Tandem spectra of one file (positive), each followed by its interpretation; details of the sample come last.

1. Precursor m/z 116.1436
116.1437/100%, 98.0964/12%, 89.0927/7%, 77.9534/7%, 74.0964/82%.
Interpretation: Likely formula C7H17N ([M+H]+, ion C7H18N+). A better scan would help confirm this. Confidence 0.83. It comes off at 0.9 min. CE 30.
Peak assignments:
- m/z 116.1437 C7H18N+ precursor
- m/z 74.0964 C4H12N+
Possible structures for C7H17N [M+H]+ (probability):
- CCCN(CC)CC 20%
- Heptylamine, CCCCCCCN 5%
- N-methyl-N-propan-2-ylpropan-2-amine, CC(C)N(C)C(C)C 3%
- none of these 72%

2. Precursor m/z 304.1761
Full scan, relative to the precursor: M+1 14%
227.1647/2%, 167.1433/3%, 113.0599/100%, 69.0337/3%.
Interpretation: [M+NH4]+ of C14H22O6, probably C=C(C)C(=O)OCCOCCOCCOC(=O)C(=C)C. Likely class: Carboxylic acids and derivatives. Confidence 0.74. It comes off at 1.0 min. CE 30.
Peak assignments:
- m/z 113.0599 C6H9O2+ from *CCOC(=O)C(=C)C
Possible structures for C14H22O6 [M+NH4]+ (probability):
- C=C(C)C(=O)OCCOCCOCCOC(=O)C(=C)C 74%
- none of these 26%

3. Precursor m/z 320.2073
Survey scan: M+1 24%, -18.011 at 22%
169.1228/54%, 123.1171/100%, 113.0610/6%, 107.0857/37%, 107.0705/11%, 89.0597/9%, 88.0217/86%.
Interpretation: Small ions: 169.1228 C10H17O2+, 123.1171 C9H15+, 107.0857 C8H11+, 107.0705 C4H11O3+, 89.0597 C4H9O2+. It comes off at 1.0 min. CE 30.

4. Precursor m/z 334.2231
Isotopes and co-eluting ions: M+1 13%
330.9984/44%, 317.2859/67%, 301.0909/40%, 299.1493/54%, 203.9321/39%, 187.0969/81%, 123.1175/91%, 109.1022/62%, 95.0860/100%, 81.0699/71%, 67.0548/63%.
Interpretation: Tentative composition C16H32NO6+. Confidence 0.74. It comes off at 1.1 min. CE 30.
Peak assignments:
- m/z 187.0969 C9H15O4+
- m/z 123.1175 C9H15+
- m/z 109.1022 C8H13+
- m/z 95.0860 C7H11+
- m/z 81.0699 C6H9+
- m/z 67.0548 C5H7+

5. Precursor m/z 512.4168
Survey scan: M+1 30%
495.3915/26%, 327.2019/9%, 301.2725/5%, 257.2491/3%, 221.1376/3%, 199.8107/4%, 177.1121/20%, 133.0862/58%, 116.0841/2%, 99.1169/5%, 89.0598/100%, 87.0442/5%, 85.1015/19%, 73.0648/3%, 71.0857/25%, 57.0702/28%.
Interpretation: Tentatively Dodecylheptaglycol, CCCCCCCCCCCCOCCOCCOCCOCCOCCOCCOCCO or a related isomer (C26H54O8, [M+NH4]+). Likely class: Organooxygen compounds. Confidence 0.53. It comes off at 1.1 min. CE 30.
Peak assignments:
- m/z 495.3915 C26H55O8+
- m/z 327.2019 C14H31O8+
- m/z 177.1121 C8H17O4+
- m/z 133.0862 C6H13O3+
- m/z 99.1169 C7H15+
- m/z 89.0598 C4H9O2+
- m/z 87.0442 C4H7O2+
- m/z 85.1015 C6H13+
- m/z 71.0857 C5H11+
- m/z 57.0702 C4H9+
Possible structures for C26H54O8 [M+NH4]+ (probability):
- Dodecylheptaglycol, CCCCCCCCCCCCOCCOCCOCCOCCOCCOCCOCCO 53%
- none of these 47%

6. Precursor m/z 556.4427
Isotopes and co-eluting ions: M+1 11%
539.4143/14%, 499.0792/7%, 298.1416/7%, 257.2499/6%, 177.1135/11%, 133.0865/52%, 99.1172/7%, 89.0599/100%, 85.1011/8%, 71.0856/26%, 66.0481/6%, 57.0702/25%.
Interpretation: [M+NH4]+ of C28H58O9; probably Octaethylene glycol monododecyl ether, CCCCCCCCCCCCOCCOCCOCCOCCOCCOCCOCCOCCO or a near isomer. Likely class: Organooxygen compounds. Confidence 0.73. It comes off at 1.2 min. CE 30.
Peak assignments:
- m/z 177.1135 C8H17O4+
- m/z 133.0865 C6H13O3+
- m/z 99.1172 C7H15+
- m/z 89.0599 C4H9O2+
- m/z 85.1011 C6H13+
- m/z 71.0856 C5H11+
- m/z 57.0702 C4H9+
Possible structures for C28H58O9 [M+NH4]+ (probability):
- Octaethylene glycol monododecyl ether, CCCCCCCCCCCCOCCOCCOCCOCCOCCOCCOCCOCCO 73%
- none of these 27%

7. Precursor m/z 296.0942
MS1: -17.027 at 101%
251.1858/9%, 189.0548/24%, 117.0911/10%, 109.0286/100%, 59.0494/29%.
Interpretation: Small ions: 117.0911 C6H13O2+, 109.0286 C6H5O2+, 59.0494 C3H7O+. It comes off at 1.2 min. CE 30.

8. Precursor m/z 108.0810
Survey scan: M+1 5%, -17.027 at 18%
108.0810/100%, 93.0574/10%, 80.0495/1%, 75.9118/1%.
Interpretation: Likely formula C7H9N ([M+H]+, ion C7H10N+). Confidence 0.86. It comes off at 1.2 min. CE 30.
Peak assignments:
- m/z 108.0810 C7H10N+ precursor
- m/z 93.0574 C6H7N+•
- m/z 80.0495 C5H6N+
Possible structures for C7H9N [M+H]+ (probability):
- 3-ethylpyridine, CCc1cccnc1 20%
- N-Methylaniline, CNc1ccccc1 6%
- 4-Methylaniline, Cc1ccc(N)cc1 5%
- none of these 69%

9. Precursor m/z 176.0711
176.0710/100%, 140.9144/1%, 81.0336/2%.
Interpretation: The ion is C10H10NO2+. A better scan would help confirm this. Confidence 0.96. It comes off at 1.3 min. CE 30.
Peak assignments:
- m/z 176.0710 C10H10NO2+ precursor
- m/z 81.0336 C5H5O+

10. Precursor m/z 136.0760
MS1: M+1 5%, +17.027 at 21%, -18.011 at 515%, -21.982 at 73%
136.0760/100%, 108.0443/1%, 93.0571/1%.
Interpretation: The ion is C8H10NO+. A better scan would help confirm this. Confidence 0.94. It comes off at 1.3 min. CE 30.
Peak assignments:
- m/z 136.0760 C8H10NO+ precursor
- m/z 108.0443 C6H6NO+
- m/z 93.0571 C6H7N+•

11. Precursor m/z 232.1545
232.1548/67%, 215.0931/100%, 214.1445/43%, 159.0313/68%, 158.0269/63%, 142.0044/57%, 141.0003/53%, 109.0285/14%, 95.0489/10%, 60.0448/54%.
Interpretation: Precursor loses H2O to 214.1445. Small ions: 60.0448 C2H6NO+. The spectrum may be mixed. It comes off at 1.4 min. CE 30.

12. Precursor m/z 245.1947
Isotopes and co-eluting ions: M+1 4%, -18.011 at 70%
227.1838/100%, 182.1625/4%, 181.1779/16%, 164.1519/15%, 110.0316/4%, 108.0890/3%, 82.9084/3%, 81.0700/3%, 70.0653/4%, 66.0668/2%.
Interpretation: The ion is C13H26NO3+. What was isolated is the M+1 isotope of that ion. It comes off at 1.4 min. CE 30.

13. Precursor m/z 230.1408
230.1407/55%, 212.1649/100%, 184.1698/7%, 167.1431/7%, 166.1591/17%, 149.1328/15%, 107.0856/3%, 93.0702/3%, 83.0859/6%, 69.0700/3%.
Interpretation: Tentative composition C12H16N5+. A better scan would help confirm this. Much of the strong signal is not assigned to this ion. The spectrum may be mixed. It comes off at 1.5 min. CE 30.

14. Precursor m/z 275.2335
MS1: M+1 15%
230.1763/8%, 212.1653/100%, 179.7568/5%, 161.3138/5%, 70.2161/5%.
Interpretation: Likely formula C14H27NO3 ([M+NH4]+, ion C14H31N2O3+). Confidence 0.76. It comes off at 1.5 min. CE 30.
Peak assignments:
- m/z 230.1763 C12H24NO3+
- m/z 212.1653 C12H22NO2+
Possible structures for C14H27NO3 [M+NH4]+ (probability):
- 12-(dimethylamino)-12-oxododecanoic acid, CN(C)C(=O)CCCCCCCCCCC(=O)O 25%
- 12-(ethylamino)-12-oxododecanoic acid, CCNC(=O)CCCCCCCCCCC(=O)O 21%
- N-Lauroylglycine, CCCCCCCCCCCC(=O)NCC(=O)O 3%
- none of these 51%

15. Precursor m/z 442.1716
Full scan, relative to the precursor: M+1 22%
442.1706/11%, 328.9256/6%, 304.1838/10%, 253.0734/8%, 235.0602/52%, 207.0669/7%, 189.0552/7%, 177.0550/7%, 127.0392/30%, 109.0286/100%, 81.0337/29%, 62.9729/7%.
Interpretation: Tentative composition C20H28NO10+. Confidence 0.51. It comes off at 1.5 min. CE 30.
Peak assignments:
- m/z 442.1706 C20H28NO10+ precursor
- m/z 235.0602 C12H11O5+
- m/z 189.0552 C11H9O3+
- m/z 177.0550 C10H9O3+
- m/z 127.0392 C6H7O3+
- m/z 109.0286 C6H5O2+
- m/z 81.0337 C5H5O+
Possible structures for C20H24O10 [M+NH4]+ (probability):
- CC(=O)OCC1OC(Oc2ccccc2)C(OC(C)=O)C(OC(C)=O)C1OC(C)=O 27%
- none of these 73%

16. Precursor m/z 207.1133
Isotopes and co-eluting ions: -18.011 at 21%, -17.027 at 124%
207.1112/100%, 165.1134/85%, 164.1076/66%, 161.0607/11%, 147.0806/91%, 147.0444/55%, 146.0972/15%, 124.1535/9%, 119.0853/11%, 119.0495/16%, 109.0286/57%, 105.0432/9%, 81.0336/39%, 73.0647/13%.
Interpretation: Precursor loses HNCO to 164.1076. Small ions: 165.1134 C8H13N4+, 164.1076 C10H14NO+, 146.0972 C10H12N+, 119.0853 C9H11+, 109.0286 C6H5O2+, 81.0336 C5H5O+, 73.0647 C4H9O+. It comes off at 1.5 min. CE 30.

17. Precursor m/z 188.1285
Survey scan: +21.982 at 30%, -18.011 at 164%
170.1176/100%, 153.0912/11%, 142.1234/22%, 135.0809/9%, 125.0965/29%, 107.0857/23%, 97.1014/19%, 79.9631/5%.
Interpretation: [M+H]+ of C9H17NO3; best candidate, uncertain: 9-amino-9-oxononanoic acid, NC(=O)CCCCCCCC(=O)O. Likely class: Fatty Acyls. Confidence 0.51. It comes off at 1.5 min. CE 30.
Peak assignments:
- m/z 170.1176 C9H16NO2+
- m/z 153.0912 C9H13O2+
- m/z 142.1234 C8H16NO+
- m/z 135.0809 C9H11O+
- m/z 125.0965 C8H13O+
- m/z 107.0857 C8H11+
- m/z 97.1014 C7H13+
Possible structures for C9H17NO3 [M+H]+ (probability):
- 9-amino-9-oxononanoic acid, NC(=O)CCCCCCCC(=O)O 51%
- 8-amino-7-oxononanoic acid, CC(N)C(=O)CCCCCC(=O)O 7%
- 8-amino-2-methyl-8-oxooctanoic acid, CC(CCCCCC(N)=O)C(=O)O 5%
- none of these 37%

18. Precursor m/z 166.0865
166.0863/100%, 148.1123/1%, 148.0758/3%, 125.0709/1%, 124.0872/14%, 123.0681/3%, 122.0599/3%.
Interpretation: Likely formula C9H11NO2 ([M+H]+, ion C9H12NO2+). It comes off at 1.6 min. CE 30.

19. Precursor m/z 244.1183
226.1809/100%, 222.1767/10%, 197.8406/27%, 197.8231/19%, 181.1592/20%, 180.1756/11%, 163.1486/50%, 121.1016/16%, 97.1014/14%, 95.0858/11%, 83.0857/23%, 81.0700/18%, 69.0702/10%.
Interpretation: Tentative composition C11H18NO5+. Another ion of the same compound would help confirm this. It comes off at 1.7 min. CE 30.

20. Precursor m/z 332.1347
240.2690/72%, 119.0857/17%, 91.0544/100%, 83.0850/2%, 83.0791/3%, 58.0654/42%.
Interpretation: Tentative composition C14H22NO8+. Confidence 0.54. The spectrum may be mixed. It comes off at 1.8 min. CE 30.
Peak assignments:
- m/z 119.0857 C9H11+
- m/z 91.0544 C7H7+
- m/z 58.0654 C3H8N+

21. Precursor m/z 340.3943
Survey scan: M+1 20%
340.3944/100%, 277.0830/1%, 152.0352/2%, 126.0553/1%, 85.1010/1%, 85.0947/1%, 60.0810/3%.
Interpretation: Small ions: 126.0553 C6H8NO2+, 85.1010 C6H13+, 60.0810 C3H10N+. It comes off at 1.8 min. CE 30.

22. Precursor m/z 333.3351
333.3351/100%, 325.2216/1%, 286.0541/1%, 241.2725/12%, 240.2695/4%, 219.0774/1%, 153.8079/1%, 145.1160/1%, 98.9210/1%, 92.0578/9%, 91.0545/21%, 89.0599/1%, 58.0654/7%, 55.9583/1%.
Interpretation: Tentatively dodecyl-[(4-ethylphenyl)methyl]-dimethylazanium, CCCCCCCCCCCC[N+](C)(C)Cc1ccc(CC)cc1 or a related isomer (C23H42N, [M]+). Likely class: Benzene and substituted derivatives. What was isolated is the M+1 isotope of that ion. Confidence 0.63. It comes off at 1.8 min. CE 30.

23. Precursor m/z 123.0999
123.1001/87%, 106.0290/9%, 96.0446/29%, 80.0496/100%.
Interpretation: Likely formula C8H11N ([M+H]+, ion C8H12N+). What was isolated is the M+1 isotope of that ion. Confidence 0.70. The spectrum may be mixed. It comes off at 1.8 min. CE 30.

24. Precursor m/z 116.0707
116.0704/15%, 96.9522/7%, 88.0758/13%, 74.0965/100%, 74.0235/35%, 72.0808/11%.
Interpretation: Likely formula C5H9NO2 ([M+H]+, ion C5H10NO2+). The spectrum may be mixed. It comes off at 1.8 min. CE 30.

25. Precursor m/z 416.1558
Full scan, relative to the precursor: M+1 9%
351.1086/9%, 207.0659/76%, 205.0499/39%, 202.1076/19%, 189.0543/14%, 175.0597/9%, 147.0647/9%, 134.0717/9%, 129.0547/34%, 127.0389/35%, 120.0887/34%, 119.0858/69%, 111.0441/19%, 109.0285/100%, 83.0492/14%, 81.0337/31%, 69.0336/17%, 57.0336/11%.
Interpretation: Likely formula C18H22O10 ([M+NH4]+, ion C18H26NO10+). Confidence 0.82. It comes off at 1.9 min. CE 30.
Peak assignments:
- m/z 351.1086 C17H19O8+
- m/z 207.0659 C11H11O4+
- m/z 205.0499 C11H9O4+
- m/z 202.1076 C9H16NO4+
- m/z 189.0543 C11H9O3+
- m/z 175.0597 C7H11O5+
- m/z 147.0647 C6H11O4+
- m/z 129.0547 C6H9O3+
- m/z 127.0389 C6H7O3+
- m/z 119.0858 C9H11+
- m/z 111.0441 C6H7O2+
- m/z 109.0285 C6H5O2+
- m/z 83.0492 C5H7O+
- m/z 81.0337 C5H5O+
- m/z 69.0336 C4H5O+
- m/z 57.0336 C3H5O+

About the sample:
Source: Homo sapiens
Mass spectrometer: Thermo Q Exactive Plus Orbitrap
Material: jejunum lumen supernatant
Time: time point 1
Method: HILIC, positive mode
Sample: factor: Time point 1
Study: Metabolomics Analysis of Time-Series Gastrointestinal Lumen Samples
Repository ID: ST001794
